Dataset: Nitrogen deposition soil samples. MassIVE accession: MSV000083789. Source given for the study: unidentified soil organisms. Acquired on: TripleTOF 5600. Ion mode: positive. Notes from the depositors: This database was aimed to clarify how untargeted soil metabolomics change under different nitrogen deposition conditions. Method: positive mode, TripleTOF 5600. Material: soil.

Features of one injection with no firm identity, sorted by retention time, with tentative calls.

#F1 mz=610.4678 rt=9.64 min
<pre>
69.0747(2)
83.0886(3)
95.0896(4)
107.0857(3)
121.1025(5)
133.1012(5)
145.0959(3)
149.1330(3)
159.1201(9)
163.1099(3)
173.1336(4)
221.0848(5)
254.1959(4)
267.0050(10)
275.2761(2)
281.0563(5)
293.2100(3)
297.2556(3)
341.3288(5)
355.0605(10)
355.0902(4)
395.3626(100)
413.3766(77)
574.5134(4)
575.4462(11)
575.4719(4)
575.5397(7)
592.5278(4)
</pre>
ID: C35H64NO7+; most likely C35H60O7 as [M+NH4]+. No structure assigned.

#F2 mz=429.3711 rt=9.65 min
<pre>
57.0685(4) "C4H9+"
67.0525(4)
69.0713(4) "C5H9+"
79.0558(3) "C6H7+"
81.0704(10) "C6H9+"
83.0891(5)
95.0865(3) "C7H11+"
97.0669(9)
105.0666(3)
107.0847(6) "C8H11+"
121.0645(3) "C8H9O+"
123.1167(3) "C9H15+"
149.0972(4) "C10H13O+"
171.1116(5)
173.1369(3)
175.1128(5) "C12H15O+"
177.1272(13) "C12H17O+"
180.9964(5)
183.1156(4) "C14H15+"
185.1319(4) "C14H17+"
261.2513(4)
271.2161(5)
327.2663(4) "C23H35O+"
341.3186(4) "C25H41+ (loss of C4H8O2)"
357.3459(3)
393.3466(7)
411.3635(48) "C29H47O+ (loss of H2O)"
429.3762(100) "precursor"
</pre>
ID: Best ion formula, uncertain: C29H49O2+.

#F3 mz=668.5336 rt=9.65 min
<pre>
86.0968(27) "C5H12N+"
132.0996(11)
157.1343(17) "C8H17N2O+"
185.1268(11)
203.1378(48)
298.3403(13)
316.2241(15) "C15H30N3O4+"
337.2665(6) "C23H33N2+"
339.2935(12)
395.2390(6)
421.3788(29)
449.3709(69)
467.3837(15)
493.3934(7)
520.4195(16)
538.4062(7) "C31H56NO6+"
538.4242(27)
550.6254(68)
550.6520(13)
615.4930(23)
615.5320(9)
623.5294(6)
632.5385(8)
633.4699(6)
633.5034(22)
633.5446(6)
651.4537(5)
651.5048(100) "C36H67N4O6+ (loss of NH3)"
</pre>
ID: C36H70N5O6+; most likely C36H66N4O6 as [M+NH4]+. No structure assigned. Class: Peptidomimetics.

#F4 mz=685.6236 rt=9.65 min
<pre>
105.0681(5)
131.0847(3)
339.2912(2)
355.3033(7) "C25H39O+"
384.3263(26) "C26H42NO+"
385.3315(5)
386.3410(67) "C26H44NO+"
401.3516(29) "C26H45N2O+"
403.3659(21) "C26H47N2O+"
632.5101(3)
667.4952(3)
667.6113(100) "C44H79N2O2+ (loss of H2O)"
668.4950(2)
668.6281(3)
685.6209(22) "precursor"
</pre>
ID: C44H81N2O3+; most likely C44H80N2O3 as [M+H]+. No structure assigned. Class: Fatty Acyls.
Possible structures for C44H80N2O3 [M+H]+ (probability): 0.23 CCCCCCCCCCCCCCCCCC(=O)NCc1cccc(CNC(=O)CCCCCCCCCCC(O)CCCCCC)c1 | 0.03 CCCCCCCCCCCCCCCCCC(=O)NCc1cccc(CNC(=O)CCCCCCCCCCCCCCCCCO)c1 (in silico) | 0.74 not listed

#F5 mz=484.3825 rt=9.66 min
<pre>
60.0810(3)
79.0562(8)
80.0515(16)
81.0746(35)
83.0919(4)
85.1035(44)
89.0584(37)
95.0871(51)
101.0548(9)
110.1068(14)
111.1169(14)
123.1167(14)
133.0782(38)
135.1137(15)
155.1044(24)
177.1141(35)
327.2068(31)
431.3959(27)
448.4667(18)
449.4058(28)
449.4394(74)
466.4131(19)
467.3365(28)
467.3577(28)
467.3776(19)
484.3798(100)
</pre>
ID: Best ion formula, uncertain: C24H54NO8+. The call may need more than this one scan.

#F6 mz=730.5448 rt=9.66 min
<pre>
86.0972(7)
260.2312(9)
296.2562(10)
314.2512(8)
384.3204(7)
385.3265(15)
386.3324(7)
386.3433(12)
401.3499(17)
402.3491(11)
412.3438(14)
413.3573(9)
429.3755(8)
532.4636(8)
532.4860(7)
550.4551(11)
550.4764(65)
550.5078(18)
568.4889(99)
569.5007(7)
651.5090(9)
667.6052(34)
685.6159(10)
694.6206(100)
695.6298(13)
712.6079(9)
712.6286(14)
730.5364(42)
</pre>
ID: Neutral losses: C6H10O5 to 568.4889. Fragments with one fitting formula: 86.0972 C5H12N+.

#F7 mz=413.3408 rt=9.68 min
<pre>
71.0877(2)
81.0716(9) "C6H9+"
83.0854(2) "C6H11+"
93.0683(2)
95.0840(4) "C7H11+"
97.1002(6) "C7H13+"
105.0695(2) "C8H9+"
109.0645(5) "C7H9O+"
109.1012(4) "C8H13+"
119.0838(3)
121.0657(2) "C8H9O+"
131.0842(3) "C10H11+"
135.1158(8) "C10H15+"
137.0610(6) "C8H9O2+"
155.0806(3)
159.0804(4) "C11H11O+"
159.1265(3)
163.1534(3)
175.1125(3) "C12H15O+"
177.1654(5) "C13H21+"
197.1338(2) "C15H17+"
215.1394(2)
261.2555(5) "C19H33+"
269.1870(3)
301.1490(2)
337.2899(2) "C25H37+ (loss of C3H8O2)"
395.3279(8) "C28H43O+ (loss of H2O)"
413.3410(100) "precursor"
</pre>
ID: Best ion formula, uncertain: C28H45O2+.
Possible structures for C28H44O2 [M+H]+ (probability): 0.47 1alpha-hydroxyvitamin D2, C=C1C(=CC=C2CCCC3(C)C2CCC3C(C)C=CC(C)C(C)C)CC(O)CC1O | 0.04 zymosterol intermediate 1b, CC(C)=CCCC(C)C1CCC2C3=C(CCC21C)C1(C)CCC(O)C(C=O)C1CC3 | 0.03 C=C(CCC(C)C1CCC2C3CCC4CC(=O)C=CC4(C)C3(O)CCC12C)C(C)C | 0.46 not listed

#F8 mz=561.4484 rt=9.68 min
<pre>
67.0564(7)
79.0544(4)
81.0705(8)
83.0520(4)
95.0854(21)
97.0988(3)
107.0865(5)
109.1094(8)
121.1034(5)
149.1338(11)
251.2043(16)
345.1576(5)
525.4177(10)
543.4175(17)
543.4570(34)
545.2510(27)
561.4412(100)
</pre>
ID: Fragments with one fitting formula: 149.1338 C11H17+, 107.0865 C8H11+, 81.0705 C6H9+.

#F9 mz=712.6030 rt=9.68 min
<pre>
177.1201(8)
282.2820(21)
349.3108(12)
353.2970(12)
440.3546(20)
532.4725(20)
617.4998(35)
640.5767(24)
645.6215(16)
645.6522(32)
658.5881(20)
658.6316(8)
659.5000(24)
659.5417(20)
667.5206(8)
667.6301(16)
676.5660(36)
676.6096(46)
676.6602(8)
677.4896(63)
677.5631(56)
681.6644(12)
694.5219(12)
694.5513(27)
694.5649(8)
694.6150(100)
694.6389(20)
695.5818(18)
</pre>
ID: Neutral losses: NH3 to 695.5818, H2O + NH3 to 677.5631.

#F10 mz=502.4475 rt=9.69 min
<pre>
57.0770(6)
80.0515(5)
81.0698(6) "C6H9+"
85.1015(13) "C6H13+"
89.0603(29)
93.0711(8) "C7H9+"
95.0862(29) "C7H11+"
97.0994(8)
109.1013(9) "C8H13+"
111.1154(3)
113.0594(9) "C6H9O2+"
122.0963(3)
122.1056(12)
130.0704(3)
131.0848(6) "C10H11+"
133.0831(16)
133.1018(3)
163.1110(14) "C11H15O+"
177.1141(17)
247.2042(18) "C17H27O+"
359.2000(11)
467.3847(12)
467.4107(100) "C29H55O4+ (loss of H2O + NH3)"
467.4377(6)
485.3592(96)
</pre>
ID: C29H60NO5+; most likely C29H56O5 as [M+NH4]+. No structure assigned.

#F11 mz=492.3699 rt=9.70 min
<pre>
83.0854(11) "C6H11+"
91.0525(10)
105.0693(47) "C8H9+"
107.0489(74) "C7H7O+"
121.0663(39) "C8H9O+"
133.0640(74) "C9H9O+"
143.0836(11)
145.0635(72) "C10H9O+"
147.0828(19)
159.0813(34) "C11H11O+"
163.0767(100) "C10H11O2+"
171.0759(21)
175.0745(16) "C11H11O2+"
189.0942(67)
219.1045(23)
251.0610(9)
251.1096(10)
265.1192(14)
267.1040(19)
277.1143(12)
293.1149(15)
295.1507(10)
307.1384(23)
319.1931(10) "C19H27O4+"
325.1353(20)
325.1513(29)
451.3519(12)
457.4036(12)
</pre>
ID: Best ion formula, uncertain: C29H50NO5+.

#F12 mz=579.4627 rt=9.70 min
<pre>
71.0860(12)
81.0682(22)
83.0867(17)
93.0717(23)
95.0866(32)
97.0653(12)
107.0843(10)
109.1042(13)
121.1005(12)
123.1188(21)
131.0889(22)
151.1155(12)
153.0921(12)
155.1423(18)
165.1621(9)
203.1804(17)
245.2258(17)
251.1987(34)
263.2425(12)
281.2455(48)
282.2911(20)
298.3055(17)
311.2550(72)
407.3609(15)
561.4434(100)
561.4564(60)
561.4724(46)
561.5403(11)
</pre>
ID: Best ion formula, uncertain: C35H63O6+.

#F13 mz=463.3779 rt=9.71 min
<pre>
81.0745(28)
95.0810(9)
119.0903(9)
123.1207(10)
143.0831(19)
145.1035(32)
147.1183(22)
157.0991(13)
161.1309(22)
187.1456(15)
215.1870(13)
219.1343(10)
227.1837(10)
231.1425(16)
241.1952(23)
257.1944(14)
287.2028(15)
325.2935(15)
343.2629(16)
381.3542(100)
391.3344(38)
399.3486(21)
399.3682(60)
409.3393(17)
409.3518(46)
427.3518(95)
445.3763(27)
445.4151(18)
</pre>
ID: Best ion formula, uncertain: C29H51O4+.

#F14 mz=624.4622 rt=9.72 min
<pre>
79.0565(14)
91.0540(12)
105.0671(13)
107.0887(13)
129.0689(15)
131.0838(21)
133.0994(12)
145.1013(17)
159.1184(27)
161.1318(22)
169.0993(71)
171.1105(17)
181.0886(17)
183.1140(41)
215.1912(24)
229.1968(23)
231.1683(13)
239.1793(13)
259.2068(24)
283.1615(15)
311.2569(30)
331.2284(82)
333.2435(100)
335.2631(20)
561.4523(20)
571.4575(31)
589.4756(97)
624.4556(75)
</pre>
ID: No annotation.

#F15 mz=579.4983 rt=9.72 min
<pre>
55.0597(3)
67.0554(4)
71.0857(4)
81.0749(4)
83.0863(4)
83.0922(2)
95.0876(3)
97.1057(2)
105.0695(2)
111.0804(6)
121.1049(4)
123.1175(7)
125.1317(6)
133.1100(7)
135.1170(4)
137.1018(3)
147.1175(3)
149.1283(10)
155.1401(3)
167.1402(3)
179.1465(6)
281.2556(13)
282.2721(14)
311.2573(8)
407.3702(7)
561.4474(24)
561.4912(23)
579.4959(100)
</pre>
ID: Best ion formula, uncertain: C36H67O5+.

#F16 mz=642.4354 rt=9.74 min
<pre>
83.0866(3)
95.0896(2)
105.0704(72) "C8H9+"
111.0430(3)
119.0500(3)
129.0540(7) "C6H9O3+"
239.2399(5)
277.2120(4)
295.2221(3)
313.2688(3)
313.2878(2)
385.2920(15) "C22H41O5+"
423.3616(3)
439.3795(2)
505.3504(3)
505.3655(3)
519.3300(4)
579.5087(3)
589.4754(9)
606.4095(3)
606.5139(3)
607.3881(6)
607.4625(3)
607.4900(7)
623.4314(3)
624.5482(5)
625.4100(100) "C38H57O7+ (loss of NH3)"
642.4323(8) "precursor"
</pre>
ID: Best ion formula, uncertain: C38H60NO7+.
Possible structures for C38H56O7 [M+NH4]+ (probability): 0.10 CCCCCCCCCCCCCCCC(=O)OCC(O)C1OC(c2ccc(C)cc2)OC2COC(c3ccc(C)cc3)OC21 (in silico) | 0.90 not listed

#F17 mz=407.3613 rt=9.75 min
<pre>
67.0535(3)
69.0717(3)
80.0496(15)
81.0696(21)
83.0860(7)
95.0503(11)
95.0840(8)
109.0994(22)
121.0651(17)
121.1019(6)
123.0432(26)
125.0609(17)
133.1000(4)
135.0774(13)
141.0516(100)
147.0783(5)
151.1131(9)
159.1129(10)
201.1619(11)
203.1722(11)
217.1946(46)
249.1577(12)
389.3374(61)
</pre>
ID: Fragments with one fitting formula: 121.1019 C9H13+, 83.0860 C6H11+.

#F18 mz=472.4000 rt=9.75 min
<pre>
80.0513(12)
81.0687(2)
83.0860(10) "C6H11+"
95.0860(20) "C7H11+"
97.1013(5) "C7H13+"
100.1161(19)
109.0974(14)
121.1016(9) "C9H13+"
123.1228(3)
255.1986(17)
257.2078(17)
283.2333(18)
437.3622(100) "C27H49O4+ (loss of H2O + NH3)"
437.3804(17)
455.3607(23)
</pre>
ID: Best ion formula, uncertain: C27H54NO5+.

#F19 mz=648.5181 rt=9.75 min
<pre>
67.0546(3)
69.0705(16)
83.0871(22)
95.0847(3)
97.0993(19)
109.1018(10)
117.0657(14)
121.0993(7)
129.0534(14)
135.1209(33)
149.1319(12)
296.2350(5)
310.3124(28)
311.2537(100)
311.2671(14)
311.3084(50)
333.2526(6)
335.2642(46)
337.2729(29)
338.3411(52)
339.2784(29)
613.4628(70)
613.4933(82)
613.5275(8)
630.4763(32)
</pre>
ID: Best ion formula, uncertain: C39H70NO6+. This scan alone may not settle the call.
